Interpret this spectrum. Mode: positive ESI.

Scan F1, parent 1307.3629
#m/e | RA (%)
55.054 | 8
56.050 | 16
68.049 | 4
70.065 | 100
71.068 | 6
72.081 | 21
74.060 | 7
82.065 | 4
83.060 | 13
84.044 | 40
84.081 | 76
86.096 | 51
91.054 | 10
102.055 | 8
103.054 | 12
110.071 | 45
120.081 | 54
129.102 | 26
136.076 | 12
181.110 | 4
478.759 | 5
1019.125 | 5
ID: Fragments with one fitting formula: 136.076 C8H10NO+, 129.102 C6H13N2O+, 120.081 C8H10N+, 110.071 C5H8N3+, 103.054 C8H7+, 102.055 C4H8NO2+, 91.054 C7H7+, 86.096 C5H12N+, 84.081 C5H10N+, 84.044 C4H6NO+, 83.060 C4H7N2+, 74.060 C3H8NO+, 72.081 C4H10N+, 70.065 C4H8N+, 56.050 C3H6N+, 55.054 C4H7+. Often a marker: 120.081 (phenylalanine immonium), 110.071 (histidine immonium), 86.096 (leucine or isoleucine immonium); isomers are possible. No formula scored well. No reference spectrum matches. It comes off at 5.2 min.

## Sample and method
Organism or sample type: Mus musculus
MS platform: Q Exactive
Material: blood serum
Extract: 70% methanol
Study: BAAT knockout mouse metabolome
Keywords: Mouse, bile acid, BAAT
